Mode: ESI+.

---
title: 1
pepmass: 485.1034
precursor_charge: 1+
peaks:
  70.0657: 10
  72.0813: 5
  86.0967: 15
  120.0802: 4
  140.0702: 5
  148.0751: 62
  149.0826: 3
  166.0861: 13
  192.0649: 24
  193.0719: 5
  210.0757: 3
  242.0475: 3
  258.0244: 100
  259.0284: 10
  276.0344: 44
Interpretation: By mass alone: 86.0967 C5H12N+, 72.0813 C4H10N+, 70.0657 C4H8N+. Candidate ion formulas, none certain: C19H21N2O13+ 0.16. Retention time: 7.4 min.

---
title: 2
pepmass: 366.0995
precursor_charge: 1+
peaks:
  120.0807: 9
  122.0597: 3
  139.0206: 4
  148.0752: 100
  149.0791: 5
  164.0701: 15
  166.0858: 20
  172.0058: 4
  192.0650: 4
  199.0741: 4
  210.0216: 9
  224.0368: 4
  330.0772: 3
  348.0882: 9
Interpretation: Tentative composition C17H20NO6S+. Retention time: 7.4 min.
Assigned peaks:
  m/z 120.0807 C8H10N+
  m/z 148.0752 C9H10NO+
  m/z 164.0701 C9H10NO2+
  m/z 166.0858 C9H12NO2+
  m/z 192.0650 C10H10NO3+
  m/z 210.0216 C9H8NO3S+
  m/z 224.0368 C10H10NO3S+
  m/z 348.0882 C17H18NO5S+ loss of H2O

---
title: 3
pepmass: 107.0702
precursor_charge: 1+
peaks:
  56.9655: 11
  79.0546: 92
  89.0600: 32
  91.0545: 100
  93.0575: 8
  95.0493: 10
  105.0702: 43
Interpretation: Ion C4H11O3+, likely [M+H]+ of C4H10O3; structure open. Much of the strong signal is not assigned to this ion. Retention time: 7.4 min.

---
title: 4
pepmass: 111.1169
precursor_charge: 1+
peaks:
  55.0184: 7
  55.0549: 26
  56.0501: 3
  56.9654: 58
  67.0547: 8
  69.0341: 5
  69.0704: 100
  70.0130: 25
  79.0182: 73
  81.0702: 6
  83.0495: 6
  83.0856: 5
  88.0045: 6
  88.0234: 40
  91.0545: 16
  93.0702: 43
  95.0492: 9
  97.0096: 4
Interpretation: The ion is C8H15+. This scan alone may not settle the call. Retention time: 7.4 min.

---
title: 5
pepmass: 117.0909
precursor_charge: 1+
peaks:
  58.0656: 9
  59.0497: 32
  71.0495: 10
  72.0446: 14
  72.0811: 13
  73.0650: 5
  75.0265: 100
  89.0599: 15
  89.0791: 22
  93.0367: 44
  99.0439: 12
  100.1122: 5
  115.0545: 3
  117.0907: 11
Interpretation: Ion C6H13O2+, likely [M+H]+ of C6H12O2; structure open. Much of the strong signal is not assigned to this ion. Retention time: 7.4 min.

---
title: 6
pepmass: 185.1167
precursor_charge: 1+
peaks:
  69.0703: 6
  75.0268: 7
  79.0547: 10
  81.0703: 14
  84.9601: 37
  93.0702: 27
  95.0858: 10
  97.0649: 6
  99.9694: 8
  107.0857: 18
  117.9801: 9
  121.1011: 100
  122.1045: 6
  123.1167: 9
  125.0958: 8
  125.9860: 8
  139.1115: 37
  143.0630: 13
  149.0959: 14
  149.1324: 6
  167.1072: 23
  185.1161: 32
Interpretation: Ion C10H17O3+, likely [M+H]+ of C10H16O3; structure open. Retention time: 7.4 min.
Assigned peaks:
  m/z 69.0703 C5H9+
  m/z 79.0547 C6H7+
  m/z 81.0703 C6H9+
  m/z 93.0702 C7H9+ loss of C3H8O3
  m/z 95.0858 C7H11+ loss of C3H6O3
  m/z 97.0649 C6H9O+ loss of C4H8O2
  m/z 107.0857 C8H11+ loss of C2H6O3
  m/z 121.1011 C9H13+ loss of CH2O2 + H2O
  m/z 123.1167 C9H15+ loss of CH2O3
  m/z 125.0958 C8H13O+ loss of C2H4O2
  m/z 139.1115 C9H15O+ loss of CH2O2
  m/z 149.0959 C10H13O+ loss of 2 H2O
  m/z 167.1072 C10H15O2+ loss of H2O
  m/z 185.1161 C10H17O3+ precursor

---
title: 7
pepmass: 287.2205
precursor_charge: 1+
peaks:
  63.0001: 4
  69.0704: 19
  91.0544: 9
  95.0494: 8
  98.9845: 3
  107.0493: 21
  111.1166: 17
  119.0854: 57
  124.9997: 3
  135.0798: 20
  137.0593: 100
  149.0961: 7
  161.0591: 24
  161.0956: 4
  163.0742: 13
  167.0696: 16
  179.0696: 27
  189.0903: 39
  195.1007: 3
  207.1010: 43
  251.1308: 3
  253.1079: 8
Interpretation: Tentative composition C16H31O4+. This scan alone may not settle the call. Retention time: 7.5 min.
Assigned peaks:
  m/z 69.0704 C5H9+
  m/z 91.0544 C7H7+
  m/z 95.0494 C6H7O+
  m/z 107.0493 C7H7O+
  m/z 111.1166 C8H15+
  m/z 119.0854 C9H11+
  m/z 135.0798 C9H11O+
  m/z 137.0593 C8H9O2+
  m/z 149.0961 C10H13O+
Chance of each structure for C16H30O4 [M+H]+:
  2,2,4-Trimethyl-1,3-pentadienol diisobutyrate, CC(C)C(=O)OCC(C)(C)C(OC(=O)C(C)C)C(C)C 16%
  other 84%

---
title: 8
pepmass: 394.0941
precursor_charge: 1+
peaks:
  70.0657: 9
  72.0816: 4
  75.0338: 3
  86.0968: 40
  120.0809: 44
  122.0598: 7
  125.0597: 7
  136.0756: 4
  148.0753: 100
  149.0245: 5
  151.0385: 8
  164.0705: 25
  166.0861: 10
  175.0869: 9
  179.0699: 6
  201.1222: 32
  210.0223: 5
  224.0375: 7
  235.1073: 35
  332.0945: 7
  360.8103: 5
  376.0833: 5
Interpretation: By mass alone: 125.0597 C7H9O2+, 122.0598 C7H8NO+, 120.0809 C8H10N+, 86.0968 C5H12N+, 70.0657 C4H8N+. Candidate ion formulas, none certain: C21H17ClN3O3+ 0.26. Retention time: 7.5 min.

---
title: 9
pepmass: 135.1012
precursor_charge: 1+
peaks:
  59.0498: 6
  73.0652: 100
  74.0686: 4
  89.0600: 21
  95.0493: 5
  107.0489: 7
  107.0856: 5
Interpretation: [M+H]+ of C6H14O3, probably 2-(2-Ethoxyethoxy)ethanol, CCOCCOCCO. Class: Organooxygen compounds. Retention time: 7.5 min.
Assigned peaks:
  m/z 59.0498 C3H7O+ loss of C3H8O2
  m/z 73.0652 C4H9O+ loss of C2H6O2
  m/z 89.0600 C4H9O2+ loss of C2H6O
Chance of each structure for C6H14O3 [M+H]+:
  2-(2-Ethoxyethoxy)ethanol, CCOCCOCCO 80%
  other 20%

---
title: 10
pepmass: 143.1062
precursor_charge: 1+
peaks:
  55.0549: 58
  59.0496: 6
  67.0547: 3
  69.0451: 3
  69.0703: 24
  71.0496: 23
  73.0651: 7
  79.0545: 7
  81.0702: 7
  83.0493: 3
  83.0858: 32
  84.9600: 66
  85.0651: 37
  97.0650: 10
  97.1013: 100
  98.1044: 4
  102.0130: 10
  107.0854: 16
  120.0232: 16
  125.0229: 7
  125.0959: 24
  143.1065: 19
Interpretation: Ion C8H15O2+, likely [M+H]+ of C8H14O2; structure open. Retention time: 7.5 min.
Assigned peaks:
  m/z 55.0549 C4H7+ loss of C4H8O2
  m/z 59.0496 C3H7O+ loss of C5H8O
  m/z 69.0703 C5H9+ loss of C3H6O2
  m/z 71.0496 C4H7O+ loss of C4H8O
  m/z 73.0651 C4H9O+ loss of C4H6O
  m/z 79.0545 C6H7+ loss of C2H8O2
  m/z 81.0702 C6H9+ loss of C2H6O2
  m/z 83.0858 C6H11+ loss of C2H4O2
  m/z 85.0651 C5H9O+ loss of C3H6O
  m/z 97.0650 C6H9O+ loss of C2H6O
  m/z 97.1013 C7H13+ loss of CH2O2
  m/z 107.0854 C8H11+ loss of 2 H2O
  m/z 125.0959 C8H13O+ loss of H2O
  m/z 143.1065 C8H15O2+ precursor

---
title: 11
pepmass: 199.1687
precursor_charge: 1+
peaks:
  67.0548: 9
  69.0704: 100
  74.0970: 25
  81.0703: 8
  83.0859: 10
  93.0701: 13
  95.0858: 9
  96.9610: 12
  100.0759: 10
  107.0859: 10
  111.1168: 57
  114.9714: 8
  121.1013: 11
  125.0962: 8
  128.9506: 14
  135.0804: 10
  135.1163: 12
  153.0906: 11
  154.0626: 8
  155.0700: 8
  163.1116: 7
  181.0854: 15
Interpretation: Ion C12H23O2+, likely [M+H]+ of C12H22O2; structure open. Retention time: 7.5 min.
Assigned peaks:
  m/z 67.0548 C5H7+
  m/z 69.0704 C5H9+
  m/z 81.0703 C6H9+
  m/z 83.0859 C6H11+
  m/z 93.0701 C7H9+
  m/z 95.0858 C7H11+
  m/z 107.0859 C8H11+ loss of C4H12O2
  m/z 111.1168 C8H15+ loss of C4H8O2
  m/z 121.1013 C9H13+ loss of C3H10O2
  m/z 125.0962 C8H13O+ loss of C4H10O
  m/z 135.1163 C10H15+ loss of C2H8O2

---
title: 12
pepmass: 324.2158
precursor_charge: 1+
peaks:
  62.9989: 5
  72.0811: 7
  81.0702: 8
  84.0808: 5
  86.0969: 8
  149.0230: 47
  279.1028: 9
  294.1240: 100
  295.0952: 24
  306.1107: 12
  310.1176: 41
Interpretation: Ion C18H30NO4+, likely [M+NH4]+ of C18H26O4; structure open. Much of the strong signal is not assigned to this ion. Retention time: 7.6 min.

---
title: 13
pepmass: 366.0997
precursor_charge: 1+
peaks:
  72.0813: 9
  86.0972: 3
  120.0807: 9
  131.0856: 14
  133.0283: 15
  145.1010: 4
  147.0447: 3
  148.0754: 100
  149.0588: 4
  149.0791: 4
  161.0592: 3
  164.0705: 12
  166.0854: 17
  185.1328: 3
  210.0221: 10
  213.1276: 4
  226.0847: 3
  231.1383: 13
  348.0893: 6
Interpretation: Tentative composition C17H20NO6S+. Retention time: 7.6 min.
Assigned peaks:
  m/z 72.0813 C4H10N+
  m/z 120.0807 C8H10N+
  m/z 131.0856 C10H11+
  m/z 133.0283 C8H5O2+
  m/z 148.0754 C9H10NO+
  m/z 164.0705 C9H10NO2+
  m/z 166.0854 C9H12NO2+
  m/z 210.0221 C9H8NO3S+
  m/z 213.1276 C15H17O+
  m/z 231.1383 C15H19O2+
  m/z 348.0893 C17H18NO5S+ loss of H2O

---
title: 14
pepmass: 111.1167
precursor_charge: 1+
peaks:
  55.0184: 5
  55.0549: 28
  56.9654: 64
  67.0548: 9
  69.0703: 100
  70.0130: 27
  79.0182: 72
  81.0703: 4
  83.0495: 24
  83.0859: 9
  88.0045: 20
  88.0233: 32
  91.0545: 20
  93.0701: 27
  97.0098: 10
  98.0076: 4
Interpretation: The ion is C8H15+. This scan alone may not settle the call. Much of the strong signal is not assigned to this ion. Retention time: 7.6 min.

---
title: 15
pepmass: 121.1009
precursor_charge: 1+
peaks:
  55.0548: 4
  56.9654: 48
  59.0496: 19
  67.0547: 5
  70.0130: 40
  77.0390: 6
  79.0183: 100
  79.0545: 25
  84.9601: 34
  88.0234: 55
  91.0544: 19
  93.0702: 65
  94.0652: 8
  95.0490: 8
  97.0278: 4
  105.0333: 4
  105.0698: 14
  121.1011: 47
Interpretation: The ion is C9H13+. This scan alone may not settle the call. Much of the strong signal is not assigned to this ion. Retention time: 7.6 min.

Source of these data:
The study covers: Bacteria, Fungi
Mass spectrometer: Q Exactive Plus
Material: building material coupon swab
Setting: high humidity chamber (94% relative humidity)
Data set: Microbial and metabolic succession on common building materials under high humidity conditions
Keywords: metabolomics, built environment
